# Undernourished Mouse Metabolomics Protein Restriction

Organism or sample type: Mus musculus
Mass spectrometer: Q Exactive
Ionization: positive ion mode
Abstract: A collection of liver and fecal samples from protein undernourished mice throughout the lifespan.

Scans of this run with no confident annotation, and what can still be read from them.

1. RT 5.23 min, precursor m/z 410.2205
277.2160   10000, 81.0699   5576 C6H9+, 67.0543   5156 C5H7+, 93.0699   4358 C7H9+, 79.0542   3840 C6H7+, 107.0492   3774 C7H7O+, 295.2267   3762, 95.0854   3743 C7H11+, 195.1379   3091 C12H19O2+, 107.0855   2859 C8H11+, 83.0854   2776 C6H11+, 275.2007   2739, 55.0544   2612 C4H7+, 213.1477   2590 C12H21O3+, 293.2111   2546, 91.0540   2529 C7H7+, 105.0699   2339 C8H9+, 147.1171   1882 C11H15+
Ion C18H36NO7S+, likely [M+NH4]+ of C18H32O7S; structure open. Estimated probability 0.73.

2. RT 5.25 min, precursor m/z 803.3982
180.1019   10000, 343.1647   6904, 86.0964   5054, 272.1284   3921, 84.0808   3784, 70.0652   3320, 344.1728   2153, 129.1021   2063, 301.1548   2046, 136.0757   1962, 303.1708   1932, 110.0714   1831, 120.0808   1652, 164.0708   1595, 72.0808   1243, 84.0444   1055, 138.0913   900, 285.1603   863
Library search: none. No formula scored well. Small ions: 138.0913 C8H12NO+, 136.0757 C8H10NO+, 129.1021 C6H13N2O+, 120.0808 C8H10N+, 110.0714 C5H8N3+, 86.0964 C5H12N+, 84.0808 C5H10N+, 84.0444 C4H6NO+, 72.0808 C4H10N+, 70.0652 C4H8N+.

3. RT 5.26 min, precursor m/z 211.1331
147.1168   10000 C11H15+ (loss of CH2O2 + H2O), 81.0699   9434 C6H9+, 105.0699   5156 C8H9+, 119.0856   4910 C9H11+ (loss of C3H8O3), 91.0542   4683 C7H7+, 67.0543   3933 C5H7+, 123.1169   3582 C9H15+ (loss of C3H4O3), 165.1273   2961 C11H17O+ (loss of CH2O2), 79.0542   2861 C6H7+, 157.1011   2859 C12H13+ (loss of 3 H2O), 121.1011   2625 C9H13+ (loss of C3H6O3), 175.1119   2527 C12H15O+ (loss of 2 H2O), 93.0699   2174 C7H9+, 95.0854   2007 C7H11+, 69.0699   1992 C5H9+, 97.0648   1965 C6H9O+, 55.0545   1921 C4H7+, 107.0854   1868 C8H11+
A weak lead: FA 12:2;O2, C12H20O4, [M+H-H2O]+. Estimated probability 0.58.

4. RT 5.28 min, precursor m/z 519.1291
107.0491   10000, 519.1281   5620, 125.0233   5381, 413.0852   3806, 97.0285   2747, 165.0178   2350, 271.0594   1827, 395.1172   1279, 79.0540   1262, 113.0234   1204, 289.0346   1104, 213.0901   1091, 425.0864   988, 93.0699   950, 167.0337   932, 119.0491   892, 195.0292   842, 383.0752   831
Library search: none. Tentative formulas, best first: C28H23O10+, score 0.81. Under C28H23O10+: fragment formulas: 425.0864 C22H17O9+, 413.0852 C21H17O9+, 383.0752 C20H15O8+, 289.0346 C14H9O7+, 271.0594 C15H11O5+, 213.0901 C14H13O2+, 195.0292 C9H7O5+, 167.0337 C8H7O4+, 165.0178 C8H5O4+, 125.0233 C6H5O3+, 119.0491 C8H7O+, 113.0234 C5H5O3+, 107.0491 C7H7O+, 97.0285 C5H5O2+, 93.0699 C7H9+, 79.0540 C6H7+.

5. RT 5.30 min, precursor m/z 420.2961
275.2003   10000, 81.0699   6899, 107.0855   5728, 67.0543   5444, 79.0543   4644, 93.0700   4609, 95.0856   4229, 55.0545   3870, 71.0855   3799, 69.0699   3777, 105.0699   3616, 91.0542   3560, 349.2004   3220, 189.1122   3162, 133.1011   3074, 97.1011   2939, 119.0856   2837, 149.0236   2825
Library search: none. Tentative formulas, best first: C21H42NO7+, score 0.78. Top candidate: [M+NH4]+ of C21H38O7. Under C21H42NO7+: peaks explained: 275.2003 C18H27O2+, 189.1122 C9H17O4+, 149.0236 C8H5O3+, 133.1011 C10H13+, 119.0856 C9H11+, 107.0855 C8H11+, 105.0699 C8H9+, 97.1011 C7H13+, 95.0856 C7H11+, 93.0700 C7H9+, 91.0542 C7H7+, 81.0699 C6H9+, 79.0543 C6H7+, 71.0855 C5H11+, 69.0699 C5H9+, 67.0543 C5H7+, 55.0545 C4H7+.

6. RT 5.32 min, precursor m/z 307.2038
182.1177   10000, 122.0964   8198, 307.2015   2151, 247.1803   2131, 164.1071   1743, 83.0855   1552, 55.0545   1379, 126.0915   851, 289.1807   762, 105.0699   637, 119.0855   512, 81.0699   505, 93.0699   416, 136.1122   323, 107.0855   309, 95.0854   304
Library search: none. No formula scored well. Small ions: 119.0855 C9H11+, 105.0699 C8H9+, 83.0855 C6H11+, 81.0699 C6H9+, 55.0545 C4H7+.

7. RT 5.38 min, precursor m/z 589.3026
346.1910   10000 C22H24N3O+, 589.3013   9160 precursor, 464.2173   8198 C26H30N3O5+, 465.2254   4048, 333.1833   3989 C21H23N3O+•, 348.2067   2859 C22H26N3O+, 406.2122   2302 C24H28N3O3+, 299.1384   1343 C17H19N2O3+, 405.2029   967 C21H29N2O6+, 318.1602   934 C20H20N3O+, 392.1966   772 C23H26N3O3+, 332.1758   621 C21H22N3O+, 343.1642   607 C19H23N2O4+, 211.1228   601 C14H15N2+, 421.2360   528, 108.0807   482 C7H10N+, 224.1305   461, 297.1238   437 C17H17N2O3+
Ion C33H41N4O6+, likely [M+H]+ of C33H40N4O6; structure open. Likely class: Tetrapyrroles and derivatives. Estimated probability 0.85.
Candidates for C33H40N4O6 [M+H]+, with the chance of each: CC=C1C(=CC2=NC(=Cc3[nH]c(CC4NC(=O)C(CC)=C4C)c(C)c3CCC(=O)O)C(CCC(=O)O)=C2C)NC(=O)C1C (in silico): 0.10; none of these: 0.90

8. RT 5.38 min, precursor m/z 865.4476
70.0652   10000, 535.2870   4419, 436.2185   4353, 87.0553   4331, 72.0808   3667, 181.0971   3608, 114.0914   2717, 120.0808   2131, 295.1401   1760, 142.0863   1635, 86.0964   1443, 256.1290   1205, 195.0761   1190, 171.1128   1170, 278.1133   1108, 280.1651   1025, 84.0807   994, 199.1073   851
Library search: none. No formula scored well. Small ions: 171.1128 C8H15N2O2+, 142.0863 C7H12NO2+, 120.0808 C8H10N+, 114.0914 C6H12NO+, 87.0553 C3H7N2O+, 86.0964 C5H12N+, 84.0807 C5H10N+, 72.0808 C4H10N+, 70.0652 C4H8N+.
